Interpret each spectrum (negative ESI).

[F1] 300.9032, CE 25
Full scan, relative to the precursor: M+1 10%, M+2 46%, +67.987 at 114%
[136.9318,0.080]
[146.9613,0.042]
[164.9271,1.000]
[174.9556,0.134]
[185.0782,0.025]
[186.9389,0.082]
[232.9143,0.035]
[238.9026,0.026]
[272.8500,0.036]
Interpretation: Reads as inorganic or metal-containing ion. It comes off at 5.8 min.

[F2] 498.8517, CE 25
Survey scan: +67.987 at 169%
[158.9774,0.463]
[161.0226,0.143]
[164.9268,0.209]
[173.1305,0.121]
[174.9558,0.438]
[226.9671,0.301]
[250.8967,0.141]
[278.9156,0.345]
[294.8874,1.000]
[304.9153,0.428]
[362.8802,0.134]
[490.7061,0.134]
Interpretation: Reads as inorganic or metal-containing ion. It comes off at 5.8 min.

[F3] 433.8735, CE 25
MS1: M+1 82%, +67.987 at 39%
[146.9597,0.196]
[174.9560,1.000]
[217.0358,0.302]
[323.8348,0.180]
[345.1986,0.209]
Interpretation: Reads as inorganic or metal-containing ion. It comes off at 5.8 min.

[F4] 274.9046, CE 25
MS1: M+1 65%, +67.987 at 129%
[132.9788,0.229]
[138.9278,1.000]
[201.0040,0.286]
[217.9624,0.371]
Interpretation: Reads as inorganic or metal-containing ion. It comes off at 5.8 min.

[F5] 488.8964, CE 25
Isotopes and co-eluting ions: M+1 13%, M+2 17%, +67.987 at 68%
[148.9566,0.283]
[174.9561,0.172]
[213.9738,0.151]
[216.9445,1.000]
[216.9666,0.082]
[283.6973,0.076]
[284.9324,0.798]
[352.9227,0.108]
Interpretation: Reads as inorganic or metal-containing ion. It comes off at 5.8 min.

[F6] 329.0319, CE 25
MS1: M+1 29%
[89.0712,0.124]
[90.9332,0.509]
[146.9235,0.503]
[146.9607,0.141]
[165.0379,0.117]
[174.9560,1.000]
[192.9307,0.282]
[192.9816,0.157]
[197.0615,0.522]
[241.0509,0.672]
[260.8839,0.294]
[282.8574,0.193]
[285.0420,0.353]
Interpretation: Ion C16H9O8-, likely [M-H]- of C16H10O8; structure open. Some main peaks are unassigned, so the spectrum may be mixed. It comes off at 5.8 min.

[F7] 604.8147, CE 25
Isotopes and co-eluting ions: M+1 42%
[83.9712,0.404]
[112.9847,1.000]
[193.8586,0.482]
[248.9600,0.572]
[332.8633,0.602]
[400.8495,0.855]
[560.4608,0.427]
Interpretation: Reads as inorganic or metal-containing ion. It comes off at 5.8 min.

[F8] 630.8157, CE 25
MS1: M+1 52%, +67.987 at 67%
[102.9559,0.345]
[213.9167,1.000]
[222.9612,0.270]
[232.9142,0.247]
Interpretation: Reads as inorganic or metal-containing ion. It comes off at 5.8 min.

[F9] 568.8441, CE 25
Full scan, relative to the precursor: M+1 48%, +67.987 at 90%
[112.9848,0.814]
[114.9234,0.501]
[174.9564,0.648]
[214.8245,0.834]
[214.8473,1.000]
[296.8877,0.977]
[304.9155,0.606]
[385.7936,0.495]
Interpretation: Reads as inorganic or metal-containing ion. It comes off at 5.8 min.

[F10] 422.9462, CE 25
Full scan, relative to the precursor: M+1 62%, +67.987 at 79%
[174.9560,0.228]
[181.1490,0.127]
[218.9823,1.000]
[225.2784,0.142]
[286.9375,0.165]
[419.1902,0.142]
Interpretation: Reads as inorganic or metal-containing ion. It comes off at 5.8 min.

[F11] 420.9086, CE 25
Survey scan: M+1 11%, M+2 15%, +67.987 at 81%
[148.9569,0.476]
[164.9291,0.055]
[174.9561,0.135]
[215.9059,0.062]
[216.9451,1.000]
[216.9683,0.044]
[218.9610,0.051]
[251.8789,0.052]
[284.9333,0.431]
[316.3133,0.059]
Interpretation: Reads as inorganic or metal-containing ion. It comes off at 5.9 min.

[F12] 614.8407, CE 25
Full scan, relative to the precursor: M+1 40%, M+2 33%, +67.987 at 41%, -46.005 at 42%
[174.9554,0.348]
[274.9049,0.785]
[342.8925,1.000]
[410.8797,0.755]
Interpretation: Reads as inorganic or metal-containing ion. It comes off at 5.9 min.

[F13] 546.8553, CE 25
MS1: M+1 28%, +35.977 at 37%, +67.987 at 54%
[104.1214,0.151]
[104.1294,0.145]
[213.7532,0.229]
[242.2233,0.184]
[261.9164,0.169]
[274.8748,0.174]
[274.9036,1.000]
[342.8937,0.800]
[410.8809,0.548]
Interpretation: Reads as inorganic or metal-containing ion. It comes off at 5.9 min.

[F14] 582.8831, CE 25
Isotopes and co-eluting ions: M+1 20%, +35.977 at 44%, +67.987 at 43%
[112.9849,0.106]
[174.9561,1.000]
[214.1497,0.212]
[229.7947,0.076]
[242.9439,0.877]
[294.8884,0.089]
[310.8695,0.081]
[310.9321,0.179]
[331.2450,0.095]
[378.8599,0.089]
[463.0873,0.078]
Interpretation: Reads as inorganic or metal-containing ion. It comes off at 5.9 min.

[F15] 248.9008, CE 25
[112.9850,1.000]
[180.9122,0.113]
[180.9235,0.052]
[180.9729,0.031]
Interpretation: Reads as inorganic or metal-containing ion. The spectrum may be mixed. It comes off at 5.9 min.

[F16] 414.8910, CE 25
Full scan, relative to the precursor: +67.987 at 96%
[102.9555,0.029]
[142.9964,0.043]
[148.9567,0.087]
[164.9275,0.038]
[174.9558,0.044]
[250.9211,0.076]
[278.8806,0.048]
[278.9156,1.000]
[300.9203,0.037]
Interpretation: Reads as inorganic or metal-containing ion. It comes off at 5.9 min.

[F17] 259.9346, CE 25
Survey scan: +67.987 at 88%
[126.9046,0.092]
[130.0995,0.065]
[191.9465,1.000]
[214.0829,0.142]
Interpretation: Reads as inorganic or metal-containing ion. It comes off at 6.0 min.

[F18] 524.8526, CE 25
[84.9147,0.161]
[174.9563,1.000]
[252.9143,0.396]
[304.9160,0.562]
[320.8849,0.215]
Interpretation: Reads as inorganic or metal-containing ion. It comes off at 6.0 min.

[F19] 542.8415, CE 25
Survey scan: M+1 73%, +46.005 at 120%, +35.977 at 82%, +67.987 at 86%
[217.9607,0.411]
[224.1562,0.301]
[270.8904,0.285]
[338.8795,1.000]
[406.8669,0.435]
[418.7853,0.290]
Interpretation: Reads as inorganic or metal-containing ion. It comes off at 6.0 min.

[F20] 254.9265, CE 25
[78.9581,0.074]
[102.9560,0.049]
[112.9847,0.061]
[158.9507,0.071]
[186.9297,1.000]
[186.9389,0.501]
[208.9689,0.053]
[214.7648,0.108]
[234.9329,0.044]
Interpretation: Reads as inorganic or metal-containing ion. The spectrum may be mixed. It comes off at 6.0 min.

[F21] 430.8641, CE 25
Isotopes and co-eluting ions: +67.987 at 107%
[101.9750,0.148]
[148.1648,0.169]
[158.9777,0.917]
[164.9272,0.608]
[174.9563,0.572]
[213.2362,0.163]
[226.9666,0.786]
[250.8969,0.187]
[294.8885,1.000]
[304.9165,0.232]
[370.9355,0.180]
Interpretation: Reads as inorganic or metal-containing ion. It comes off at 6.0 min.

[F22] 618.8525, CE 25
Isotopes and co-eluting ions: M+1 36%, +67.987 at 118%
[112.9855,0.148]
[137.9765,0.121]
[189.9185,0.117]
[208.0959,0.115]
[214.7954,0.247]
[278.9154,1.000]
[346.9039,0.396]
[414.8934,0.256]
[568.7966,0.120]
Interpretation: Reads as inorganic or metal-containing ion. It comes off at 6.0 min.

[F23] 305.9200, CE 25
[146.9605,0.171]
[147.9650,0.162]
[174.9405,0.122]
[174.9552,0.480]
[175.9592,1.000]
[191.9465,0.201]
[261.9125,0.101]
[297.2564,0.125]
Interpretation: Reads as inorganic or metal-containing ion. It comes off at 6.0 min.

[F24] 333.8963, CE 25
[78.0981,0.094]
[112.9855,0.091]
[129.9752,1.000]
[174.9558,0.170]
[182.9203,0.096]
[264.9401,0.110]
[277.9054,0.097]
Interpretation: Reads as inorganic or metal-containing ion. The spectrum may be mixed. It comes off at 6.0 min.

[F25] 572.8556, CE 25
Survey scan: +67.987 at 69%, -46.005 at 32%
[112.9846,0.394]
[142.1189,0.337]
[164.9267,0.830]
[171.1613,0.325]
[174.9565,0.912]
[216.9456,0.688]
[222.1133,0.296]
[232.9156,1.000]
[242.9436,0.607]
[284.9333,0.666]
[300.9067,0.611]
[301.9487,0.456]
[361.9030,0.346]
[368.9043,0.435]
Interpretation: Reads as inorganic or metal-containing ion. It comes off at 6.0 min.

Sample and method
Sample origin: Homo sapiens
Mass spectrometer: ABI Sciex 6600 TripleTOF
Genotype: wild type
Strain: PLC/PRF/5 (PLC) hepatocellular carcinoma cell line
Material: Cultured cells
Sample: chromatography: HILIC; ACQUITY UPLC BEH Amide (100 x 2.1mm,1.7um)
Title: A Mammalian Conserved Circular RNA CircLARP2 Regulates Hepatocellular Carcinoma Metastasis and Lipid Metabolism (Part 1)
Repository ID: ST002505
